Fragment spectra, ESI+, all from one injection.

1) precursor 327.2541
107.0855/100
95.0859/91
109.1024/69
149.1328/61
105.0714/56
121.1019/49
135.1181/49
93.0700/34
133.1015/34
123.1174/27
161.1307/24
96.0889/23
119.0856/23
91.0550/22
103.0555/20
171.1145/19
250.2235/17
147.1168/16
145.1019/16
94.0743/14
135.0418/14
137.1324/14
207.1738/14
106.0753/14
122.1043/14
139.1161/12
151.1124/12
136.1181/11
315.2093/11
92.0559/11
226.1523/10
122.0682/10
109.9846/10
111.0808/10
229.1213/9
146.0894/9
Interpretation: Likely formula C19H34O4 ([M+H]+, ion C19H35O4+). Confidence 0.82. RT 531 s.
Assigned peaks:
m/z 91.0550 C7H7+
m/z 93.0700 C7H9+
m/z 95.0859 C7H11+
m/z 103.0555 C8H7+
m/z 107.0855 C8H11+
m/z 109.1024 C8H13+
m/z 111.0808 C7H11O+
m/z 119.0856 C9H11+
m/z 121.1019 C9H13+
m/z 123.1174 C9H15+
m/z 133.1015 C10H13+ loss of C9H22O4
m/z 135.1181 C10H15+ loss of C9H20O4
m/z 137.1324 C10H17+ loss of C9H18O4
m/z 145.1019 C11H13+ loss of C8H22O4
m/z 147.1168 C11H15+ loss of C8H20O4
m/z 149.1328 C11H17+ loss of C8H18O4
m/z 151.1124 C10H15O+ loss of C9H20O3
m/z 207.1738 C14H23O+ loss of C5H12O3

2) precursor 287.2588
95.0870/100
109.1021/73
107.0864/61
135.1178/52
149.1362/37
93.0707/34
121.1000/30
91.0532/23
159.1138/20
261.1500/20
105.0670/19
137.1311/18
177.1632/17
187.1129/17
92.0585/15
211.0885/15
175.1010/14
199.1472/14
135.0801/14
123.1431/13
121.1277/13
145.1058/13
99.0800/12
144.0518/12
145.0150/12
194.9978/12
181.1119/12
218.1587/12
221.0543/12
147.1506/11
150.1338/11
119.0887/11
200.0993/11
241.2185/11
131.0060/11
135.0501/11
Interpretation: Tentative composition C17H35O3+. Some main peaks are unassigned, so the spectrum may be mixed. RT 558 s.

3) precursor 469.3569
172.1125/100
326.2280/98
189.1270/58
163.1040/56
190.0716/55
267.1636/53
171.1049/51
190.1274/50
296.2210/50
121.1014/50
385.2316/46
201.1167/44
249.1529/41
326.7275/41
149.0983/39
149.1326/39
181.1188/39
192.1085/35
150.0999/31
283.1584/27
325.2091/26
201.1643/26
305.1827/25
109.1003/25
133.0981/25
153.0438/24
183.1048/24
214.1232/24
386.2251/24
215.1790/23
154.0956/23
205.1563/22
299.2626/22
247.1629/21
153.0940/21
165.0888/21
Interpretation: By mass alone: 172.1125 C12H14N+, 149.1326 C11H17+, 121.1014 C9H13+. No confident formula. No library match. RT 549 s.

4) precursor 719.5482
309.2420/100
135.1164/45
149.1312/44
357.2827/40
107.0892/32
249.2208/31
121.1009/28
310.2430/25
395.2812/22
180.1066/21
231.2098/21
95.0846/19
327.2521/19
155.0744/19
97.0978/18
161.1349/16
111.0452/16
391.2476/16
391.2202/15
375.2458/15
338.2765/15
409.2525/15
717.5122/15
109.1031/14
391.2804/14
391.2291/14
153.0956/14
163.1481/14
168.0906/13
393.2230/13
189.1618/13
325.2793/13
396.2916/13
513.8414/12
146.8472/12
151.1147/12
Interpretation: By mass alone: 163.1481 C12H19+, 135.1164 C10H15+, 121.1009 C9H13+, 111.0452 C6H7O2+. No confident formula. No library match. RT 534 s.

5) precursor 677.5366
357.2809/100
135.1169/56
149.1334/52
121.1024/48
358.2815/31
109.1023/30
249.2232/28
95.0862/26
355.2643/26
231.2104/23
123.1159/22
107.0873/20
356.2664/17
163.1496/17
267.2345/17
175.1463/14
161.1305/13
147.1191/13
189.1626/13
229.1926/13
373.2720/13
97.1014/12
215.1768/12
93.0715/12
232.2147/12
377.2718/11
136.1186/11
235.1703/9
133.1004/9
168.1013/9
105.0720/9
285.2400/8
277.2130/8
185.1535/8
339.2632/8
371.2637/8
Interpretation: By mass alone: 149.1334 C11H17+, 135.1169 C10H15+, 121.1024 C9H13+, 109.1023 C8H13+, 97.1014 C7H13+, 95.0862 C7H11+. No confident formula. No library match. RT 509 s.

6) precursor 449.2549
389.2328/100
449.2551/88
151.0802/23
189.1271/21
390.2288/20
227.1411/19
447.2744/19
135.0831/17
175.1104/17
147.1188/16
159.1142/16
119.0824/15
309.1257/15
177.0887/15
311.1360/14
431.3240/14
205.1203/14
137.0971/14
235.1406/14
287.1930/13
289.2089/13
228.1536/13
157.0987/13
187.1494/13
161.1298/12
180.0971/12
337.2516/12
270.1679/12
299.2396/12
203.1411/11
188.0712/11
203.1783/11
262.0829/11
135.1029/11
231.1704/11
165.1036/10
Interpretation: Precursor loses C2H4O2 to 389.2328. By mass alone: 137.0971 C9H13O+. No confident formula. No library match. RT 536 s.

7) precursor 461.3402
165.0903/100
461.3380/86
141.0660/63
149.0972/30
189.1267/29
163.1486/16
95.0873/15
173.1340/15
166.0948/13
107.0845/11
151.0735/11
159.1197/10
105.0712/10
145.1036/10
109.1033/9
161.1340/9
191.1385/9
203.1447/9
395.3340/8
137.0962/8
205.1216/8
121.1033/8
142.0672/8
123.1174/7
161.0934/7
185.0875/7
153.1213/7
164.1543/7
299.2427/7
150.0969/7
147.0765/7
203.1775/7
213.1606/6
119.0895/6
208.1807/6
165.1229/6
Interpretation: By mass alone: 165.1229 C6H17N2O3+, 163.1486 C12H19+, 149.0972 C10H13O+, 123.1174 C9H15+, 105.0712 C8H9+. No confident formula. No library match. RT 542 s.

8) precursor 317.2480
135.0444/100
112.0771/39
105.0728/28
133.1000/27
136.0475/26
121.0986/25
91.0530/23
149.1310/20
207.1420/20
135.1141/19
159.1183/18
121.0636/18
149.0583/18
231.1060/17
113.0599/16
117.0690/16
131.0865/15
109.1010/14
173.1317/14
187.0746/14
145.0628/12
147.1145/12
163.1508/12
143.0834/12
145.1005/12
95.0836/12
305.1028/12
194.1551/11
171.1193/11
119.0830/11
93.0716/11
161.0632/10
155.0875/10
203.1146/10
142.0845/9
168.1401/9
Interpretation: The ion is C21H33O2+. A better scan would help confirm this. RT 520 s.

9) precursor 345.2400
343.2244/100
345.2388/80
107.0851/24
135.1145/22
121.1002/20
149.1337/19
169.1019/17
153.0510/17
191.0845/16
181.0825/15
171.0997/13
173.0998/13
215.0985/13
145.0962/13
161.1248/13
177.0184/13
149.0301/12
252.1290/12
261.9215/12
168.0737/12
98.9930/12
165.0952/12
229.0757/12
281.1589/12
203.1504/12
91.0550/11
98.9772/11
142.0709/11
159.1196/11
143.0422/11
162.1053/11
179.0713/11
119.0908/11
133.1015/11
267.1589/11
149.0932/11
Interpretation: Tentative composition C20H34NaO3+. This ion alone may not settle the call. RT 567 s.

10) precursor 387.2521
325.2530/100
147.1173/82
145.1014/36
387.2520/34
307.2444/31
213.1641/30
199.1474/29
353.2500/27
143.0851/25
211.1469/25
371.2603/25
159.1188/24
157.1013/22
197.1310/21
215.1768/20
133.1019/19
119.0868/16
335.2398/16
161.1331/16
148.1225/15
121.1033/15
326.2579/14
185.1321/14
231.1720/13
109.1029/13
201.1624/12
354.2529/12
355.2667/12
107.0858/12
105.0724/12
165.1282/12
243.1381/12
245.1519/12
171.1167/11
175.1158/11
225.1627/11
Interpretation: Tentative composition C22H36NaO4+. A better scan would help confirm this. Confidence 0.81. RT 494 s.
Structure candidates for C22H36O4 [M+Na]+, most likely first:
Ciprostene (calcium salt), CCCCCC(O)C=CC1C(O)CC2(C)CC(=CCCCC(=O)O)CC12, p=0.08
11-Deoxy-16,16-dimethyl-PGE2, CCCCC(C)(C)C(O)C=CC1CCC(=O)C1CC=CCCCC(=O)O, p=0.04
none of these, p=0.88
Assigned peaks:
m/z 107.0858 C8H11+
m/z 133.1019 C10H13+
m/z 143.0851 C11H11+
m/z 145.1014 C11H13+
m/z 147.1173 C11H15+
m/z 157.1013 C12H13+
m/z 161.1331 C12H17+
m/z 165.1282 C11H17O+
m/z 171.1167 C13H15+
m/z 185.1321 C14H17+
m/z 199.1474 C15H19+ loss of C7H17NaO4
m/z 213.1641 C16H21+ loss of C6H15NaO4
m/z 231.1720 C14H24NaO+ loss of C8H12O3
m/z 245.1519 C14H22NaO2+ loss of C8H14O2
m/z 387.2520 C22H36NaO4+ (precursor)

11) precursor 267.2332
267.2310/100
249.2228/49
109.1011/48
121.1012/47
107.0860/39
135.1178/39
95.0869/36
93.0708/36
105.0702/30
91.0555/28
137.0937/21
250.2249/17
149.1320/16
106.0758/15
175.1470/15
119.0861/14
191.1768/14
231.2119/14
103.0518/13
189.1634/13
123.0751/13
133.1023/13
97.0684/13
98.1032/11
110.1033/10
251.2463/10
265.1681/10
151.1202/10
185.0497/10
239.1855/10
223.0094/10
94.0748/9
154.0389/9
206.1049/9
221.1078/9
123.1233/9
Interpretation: The ion is C17H31O2+. RT 562 s.

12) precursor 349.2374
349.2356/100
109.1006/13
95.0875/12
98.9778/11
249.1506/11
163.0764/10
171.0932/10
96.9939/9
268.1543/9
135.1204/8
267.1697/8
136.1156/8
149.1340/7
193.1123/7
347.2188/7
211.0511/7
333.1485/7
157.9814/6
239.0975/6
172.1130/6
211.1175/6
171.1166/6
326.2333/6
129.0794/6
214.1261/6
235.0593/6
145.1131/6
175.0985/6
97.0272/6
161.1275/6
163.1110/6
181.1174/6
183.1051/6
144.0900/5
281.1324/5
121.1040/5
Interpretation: Tentative composition C21H33O4+. RT 548 s.

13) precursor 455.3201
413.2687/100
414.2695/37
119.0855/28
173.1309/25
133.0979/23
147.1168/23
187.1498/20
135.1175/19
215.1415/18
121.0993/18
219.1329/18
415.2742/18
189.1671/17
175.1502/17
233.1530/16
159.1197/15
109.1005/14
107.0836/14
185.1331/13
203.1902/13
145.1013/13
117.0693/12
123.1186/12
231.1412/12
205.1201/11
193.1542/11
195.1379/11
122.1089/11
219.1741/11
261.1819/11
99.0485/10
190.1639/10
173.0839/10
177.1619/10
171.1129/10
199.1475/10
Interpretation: The ion is C29H43O4+. A better scan would help confirm this. RT 496 s.

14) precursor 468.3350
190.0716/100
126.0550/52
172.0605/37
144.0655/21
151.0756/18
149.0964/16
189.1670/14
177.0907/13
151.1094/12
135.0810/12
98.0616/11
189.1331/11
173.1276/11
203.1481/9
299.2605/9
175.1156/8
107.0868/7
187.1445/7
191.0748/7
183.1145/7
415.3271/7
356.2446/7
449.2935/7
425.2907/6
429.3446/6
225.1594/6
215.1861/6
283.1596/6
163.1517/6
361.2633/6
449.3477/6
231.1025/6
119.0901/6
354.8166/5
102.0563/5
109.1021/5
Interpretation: Tentative composition C26H46NO6+. Confidence 0.61. RT 540 s.
Assigned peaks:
m/z 107.0868 C8H11+
m/z 109.1021 C8H13+
m/z 126.0550 C6H8NO2+
m/z 135.0810 C9H11O+
m/z 144.0655 C6H10NO3+
m/z 149.0964 C10H13O+
m/z 151.0756 C9H11O2+
m/z 172.0605 C7H10NO4+
m/z 177.0907 C11H13O2+
m/z 190.0716 C7H12NO5+
m/z 231.1025 C14H15O3+
m/z 356.2446 C19H34NO5+ loss of C7H12O
m/z 425.2907 C24H41O6+ loss of C2H5N

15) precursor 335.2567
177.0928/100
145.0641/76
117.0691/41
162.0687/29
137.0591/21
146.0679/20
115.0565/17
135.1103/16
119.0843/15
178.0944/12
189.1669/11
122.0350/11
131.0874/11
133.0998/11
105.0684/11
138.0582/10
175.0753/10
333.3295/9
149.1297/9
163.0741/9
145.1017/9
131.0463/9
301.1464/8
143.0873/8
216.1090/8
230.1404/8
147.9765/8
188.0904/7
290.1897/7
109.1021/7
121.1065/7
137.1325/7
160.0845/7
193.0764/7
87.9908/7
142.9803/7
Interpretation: By mass alone: 145.1017 C11H13+, 137.1325 C10H17+, 109.1021 C8H13+. No confident formula. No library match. RT 583 s.

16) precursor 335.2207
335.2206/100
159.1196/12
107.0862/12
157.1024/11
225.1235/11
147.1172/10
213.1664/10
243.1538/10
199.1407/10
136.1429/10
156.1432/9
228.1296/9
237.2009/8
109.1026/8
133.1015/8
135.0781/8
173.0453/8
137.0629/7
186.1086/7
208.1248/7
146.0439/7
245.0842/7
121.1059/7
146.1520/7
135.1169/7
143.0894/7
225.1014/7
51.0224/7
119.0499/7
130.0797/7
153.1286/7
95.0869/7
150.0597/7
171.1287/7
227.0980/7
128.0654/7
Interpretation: Tentative composition C20H31O4+. This spectrum alone may not be enough to confirm it. RT 505 s.

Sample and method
Organism or sample type: Homo sapiens
MS platform: maXis
Study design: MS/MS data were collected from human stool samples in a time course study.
Method: maXis instrument, MS/MS
Material: stool
Project: Human Stool Study from Human Stool
Tags: Human, Time Course, Stool
Accession: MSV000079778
